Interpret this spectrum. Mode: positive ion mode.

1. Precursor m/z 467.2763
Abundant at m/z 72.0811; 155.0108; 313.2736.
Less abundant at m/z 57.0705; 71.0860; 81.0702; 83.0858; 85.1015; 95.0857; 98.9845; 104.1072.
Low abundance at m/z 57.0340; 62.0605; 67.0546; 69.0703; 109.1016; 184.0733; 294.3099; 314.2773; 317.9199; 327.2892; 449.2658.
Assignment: Tentative composition C22H44O8P+. A better scan would help confirm this. tR 6.5 min.
Peak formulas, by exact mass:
m/z 57.0340 C3H5O+
m/z 57.0705 C4H9+
m/z 67.0546 C5H7+
m/z 69.0703 C5H9+
m/z 71.0860 C5H11+
m/z 81.0702 C6H9+
m/z 83.0858 C6H11+
m/z 85.1015 C6H13+
m/z 95.0857 C7H11+
m/z 98.9845 H4O4P+
m/z 109.1016 C8H13+
m/z 155.0108 C3H8O5P+
m/z 313.2736 C19H37O3+
m/z 327.2892 C20H39O3+
m/z 449.2658 C22H42O7P+ (H2O lost)

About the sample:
Sample origin: Mus musculus
Acquired on: Q Exactive
Preparation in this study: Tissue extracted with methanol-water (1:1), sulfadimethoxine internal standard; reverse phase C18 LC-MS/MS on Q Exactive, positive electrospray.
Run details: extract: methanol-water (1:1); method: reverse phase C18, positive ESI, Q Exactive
Dataset: ABX 3D Mouse Plates 1-16
Tags: 3DMouse
